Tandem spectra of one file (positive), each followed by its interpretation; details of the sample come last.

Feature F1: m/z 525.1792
# Abundant, above 20% of base peak
83.0492 [C5H7O+]; 337.0232 [C11H15O8P2+]; 413.0546 [C17H19O8P2+]; 469.1172 [C21H27O8P2+]; 525.1799 [C25H35O8P2+ precursor]
# Less abundant, 5-20%
57.0703 [C4H9+]; 141.0698 [C11H9+]; 147.1167 [C11H15+]; 159.0805 [C11H11O+]; 227.0470 [C10H12O4P+]
# Low abundance, below 5%
169.0758; 175.0153; 239.0465
Interpretation: Ion C25H35O8P2+, likely [M+H]+ of C25H34O8P2; structure open. Retention time: 316 s.
Candidates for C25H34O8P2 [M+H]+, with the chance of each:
  CC(C)(C)c1ccc(OP2(=O)OCC3(CO2)COP(=O)(Oc2ccc(C(C)(C)C)cc2)OC3)cc1 (in silico), p=9%
  CC(C)(C)c1ccccc1OP1(=O)OCC2(CO1)COP(=O)(Oc1ccccc1C(C)(C)C)OC2 (in silico), p=4%
  none of these, p=87%

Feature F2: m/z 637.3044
# Abundant, above 20% of base peak
637.3054 [C33H51O8P2+ precursor]
# Less abundant, 5-20%
57.0703 [C4H9+]; 59.0496 [C3H7O+]; 83.0492 [C5H7O+]; 147.1168 [C11H15+]; 337.0230 [C11H15O8P2+]; 393.0861 [C15H23O8P2+]
# Low abundance, below 5%
117.0909 [C6H13O2+]; 119.0857 [C9H11+]; 250.2956; 260.9922 [C5H11O8P2+]; 300.7376; 307.1088 [C16H20O4P+]; 317.2338 [C17H33O5+]; 318.0177; 387.7671; 427.2521 [C23H41O3P2+]; 449.1474 [C19H31O8P2+]; 469.1167 [C21H27O8P2+]; 525.1804 [C25H35O8P2+]; 540.6774; 581.2434 [C29H43O8P2+]
Interpretation: Best ion formula, uncertain: C33H51O8P2+. Retention time: 346 s.
Candidates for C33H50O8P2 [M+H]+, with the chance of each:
  CC(C)(C)c1ccc(OP2(=O)OCC3(CO2)COP(=O)(Oc2ccc(C(C)(C)C)cc2C(C)(C)C)OC3)c(C(C)(C)C)c1, p=43%
  none of these, p=57%

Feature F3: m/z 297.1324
# Abundant, above 20% of base peak
133.0647 [C9H9O+]; 232.9281
# Less abundant, 5-20%
84.9598; 176.9383; 204.9333; 250.9385; 255.9440; 297.1303 [C15H21O6+ precursor]
# Low abundance, below 5%
158.9278; 214.9173; 256.2636; 273.9543; 279.1220
Interpretation: Ion C15H21O6+, likely [M+H]+ of C15H20O6; structure open. Retention time: 286 s.

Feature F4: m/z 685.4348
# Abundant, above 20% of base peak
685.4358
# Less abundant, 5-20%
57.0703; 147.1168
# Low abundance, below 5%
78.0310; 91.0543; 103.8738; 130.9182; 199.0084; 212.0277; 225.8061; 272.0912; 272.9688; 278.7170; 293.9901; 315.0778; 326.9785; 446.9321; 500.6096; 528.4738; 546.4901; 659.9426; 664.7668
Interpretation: Best ion formula, uncertain: C42H63NaO4P+. This ion alone may not settle the call. Retention time: 336 s.

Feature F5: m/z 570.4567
# Abundant, above 20% of base peak
57.0703 [C4H9+]; 89.0597 [C4H9O2+]; 133.0859 [C6H13O3+]; 553.4305 [C29H61O9+]; 570.4575 [C29H64NO9+ precursor]
# Less abundant, 5-20%
71.0858 [C5H11+]; 73.0650 [C4H9O+]; 85.1012 [C6H13+]; 87.0442 [C4H7O2+]; 177.1121 [C8H17O4+]; 371.2276 [C16H35O9+]
# Low abundance, below 5%
130.0862; 447.3467
Interpretation: [M+NH4]+ of C29H60O9; a weak lead is CCCCCCCCCCCCCOCCOCCOCCOCCOCCOCCOCCOCCO or something close to it. Retention time: 334 s.
Candidates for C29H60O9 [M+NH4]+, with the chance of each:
  CCCCCCCCCCCCCOCCOCCOCCOCCOCCOCCOCCOCCO, p=53%
  CC(C)CCCCCCCCCCOCCOCCOCCOCCOCCOCCOCCOCCO, p=5%
  CCCCCCCCCCCC(C)OCCOCCOCCOCCOCCOCCOCCOCCO, p=4%
  none of these, p=38%

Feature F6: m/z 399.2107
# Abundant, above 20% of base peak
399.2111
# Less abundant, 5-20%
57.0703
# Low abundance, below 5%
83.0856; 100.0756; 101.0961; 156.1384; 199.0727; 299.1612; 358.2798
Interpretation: Small ions: 156.1384 C9H18NO+, 57.0703 C4H9+. Retention time: 342 s.

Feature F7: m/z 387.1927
# Abundant, above 20% of base peak
175.0154; 331.1300 [C17H19N2O5+]; 387.1930 [C21H27N2O5+ precursor]
# Less abundant, 5-20%
57.0703 [C4H9+]; 71.0494 [C4H7O+]; 83.0492 [C5H7O+]; 101.0596 [C5H9O2+]; 231.0779; 275.0674 [C13H11N2O5+]
# Low abundance, below 5%
227.0467
Interpretation: Best ion formula, uncertain: C21H27N2O5+. Retention time: 285 s.

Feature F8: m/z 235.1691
# Abundant, above 20% of base peak
235.1692 [C15H23O2+ precursor]
# Less abundant, 5-20%
57.0703 [C4H9+]; 179.1066 [C11H15O2+]
# Low abundance, below 5%
95.0854; 123.0439 [C7H7O2+]; 217.1951
Interpretation: [M+H]+ of C15H22O2; a weak lead is 3,5-Ditert-butyl-4-hydroxybenzaldehyde, CC(C)(C)c1cc(C=O)cc(C(C)(C)C)c1O or something close to it. Retention time: 312 s.
Candidates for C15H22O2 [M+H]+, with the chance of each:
  3,5-Ditert-butyl-4-hydroxybenzaldehyde, CC(C)(C)c1cc(C=O)cc(C(C)(C)C)c1O, p=44%
  3,5-Di-tert-butylsalicylaldehyde, CC(C)(C)c1cc(C=O)c(O)c(C(C)(C)C)c1, p=6%
  none of these, p=50%

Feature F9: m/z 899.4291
# Abundant, above 20% of base peak
99.0552 [C4H7N2O+]; 114.0550 [C5H8NO2+]; 121.0648 [C8H9O+]; 139.0502 [C6H7N2O2+]; 147.0804 [C10H11O+]; 158.0726 [C11H10O+•]; 158.0923 [C6H12N3O2+]; 159.0805 [C11H11O+]; 173.0961 [C12H13O+]; 187.0864 [C11H11N2O+]; 258.1236 [C14H16N3O2+]
# Less abundant, 5-20%
84.0445 [C4H6NO+]; 130.0652 [C9H8N+]; 149.0959 [C10H13O+]; 159.0919 [C10H11N2+]; 210.0873 [C9H12N3O3+]; 265.1581 [C19H21O+]; 270.1846 [C18H24NO+]; 311.1634 [C20H23O3+]; 433.2181; 520.2437; 899.4291 [C46H59N8O11+ precursor]
Interpretation: Best ion formula, uncertain: C46H59N8O11+. Retention time: 248 s.

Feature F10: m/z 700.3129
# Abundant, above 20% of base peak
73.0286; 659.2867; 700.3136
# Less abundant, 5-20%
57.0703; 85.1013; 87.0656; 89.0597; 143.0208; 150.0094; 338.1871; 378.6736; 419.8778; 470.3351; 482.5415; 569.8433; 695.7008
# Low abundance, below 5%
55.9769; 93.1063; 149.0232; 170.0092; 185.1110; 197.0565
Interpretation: Small ions: 89.0597 C4H9O2+, 85.1013 C6H13+, 73.0286 C3H5O2+, 57.0703 C4H9+. Retention time: 347 s.

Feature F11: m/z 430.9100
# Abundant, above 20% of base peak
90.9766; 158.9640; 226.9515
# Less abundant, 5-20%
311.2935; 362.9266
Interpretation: Likely inorganic or metal-containing ion. Retention time: 409 s.

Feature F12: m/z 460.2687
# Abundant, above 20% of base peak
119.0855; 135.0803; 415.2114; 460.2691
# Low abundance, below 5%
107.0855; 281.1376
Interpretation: Losses from the precursor: C2H7N to 415.2114. Tentative formulas, best first: C26H38NO6+, score 0.83. Assuming C26H38NO6+: assigned ions: 415.2114 C24H31O6+, 281.1376 C15H21O5+, 135.0803 C9H11O+, 119.0855 C9H11+, 107.0855 C8H11+. Retention time: 290 s.

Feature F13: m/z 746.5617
# Abundant, above 20% of base peak
89.0597 [C4H9O2+]; 133.0858 [C6H13O3+]; 746.5621 [C37H80NO13+ precursor]
# Less abundant, 5-20%
57.0703 [C4H9+]; 87.0441 [C4H7O2+]; 177.1120 [C8H17O4+]; 547.3320 [C24H51O13+]
# Low abundance, below 5%
130.0860
Interpretation: Ion C37H80NO13+, likely [M+NH4]+ of C37H76O13; structure open. Retention time: 331 s.
Candidates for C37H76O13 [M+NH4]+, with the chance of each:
  CCCCCCCCCCCCCOCCOCCOCCOCCOCCOCCOCCOCCOCCOCCOCCOCCO, p=46%
  CC(C)CCCCCCCCCCOCCOCCOCCOCCOCCOCCOCCOCCOCCOCCOCCOCCO, p=4%
  none of these, p=50%

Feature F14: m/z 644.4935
# Abundant, above 20% of base peak
89.0597 [C4H9O2+]; 133.0858 [C6H13O3+]; 644.4941 [C32H70NO11+ precursor]
# Less abundant, 5-20%
57.0703 [C4H9+]; 71.0858 [C5H11+]; 85.1012 [C6H13+]; 87.0441 [C4H7O2+]; 177.1120 [C8H17O4+]; 447.3471; 459.2801 [C20H43O11+]; 627.4675 [C32H67O11+]
Interpretation: [M+NH4]+ of C32H66O11; a weak lead is CCCCCCCCCCCCOCCOCCOCCOCCOCCOCCOCCOCCOCCOCCO or something close to it. Likely class: Organooxygen compounds. Retention time: 325 s.
Candidates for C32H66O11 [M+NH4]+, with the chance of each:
  CCCCCCCCCCCCOCCOCCOCCOCCOCCOCCOCCOCCOCCOCCO, p=51%
  none of these, p=49%

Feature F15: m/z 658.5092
# Abundant, above 20% of base peak
89.0597 [C4H9O2+]; 133.0858 [C6H13O3+]; 658.5101 [C33H72NO11+ precursor]
# Less abundant, 5-20%
57.0703 [C4H9+]; 71.0857 [C5H11+]; 87.0441 [C4H7O2+]; 177.1121 [C8H17O4+]; 447.3469; 459.2798 [C20H43O11+]
# Low abundance, below 5%
85.1013 [C6H13+]; 130.0863; 641.4838
Interpretation: Ion C33H72NO11+, likely [M+NH4]+ of C33H68O11; structure open. Retention time: 332 s.
Candidates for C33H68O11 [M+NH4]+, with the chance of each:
  C13-Alcohol-10-ethoxylate, CCCCCCCCCCCCCOCCOCCOCCOCCOCCOCCOCCOCCOCCOCCO, p=23%
  CCCCCCCCCCCC(C)OCCOCCOCCOCCOCCOCCOCCOCCOCCOCCO, p=20%
  CC(C)CCCCCCCCCCOCCOCCOCCOCCOCCOCCOCCOCCOCCOCCO, p=5%
  none of these, p=52%

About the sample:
Organism or sample type: Methylobacter tundripaludum
Acquired on: Q-Exactive
Preparation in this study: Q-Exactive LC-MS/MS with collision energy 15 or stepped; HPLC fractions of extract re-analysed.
Data set: Methylobacter Natural Product Discovery
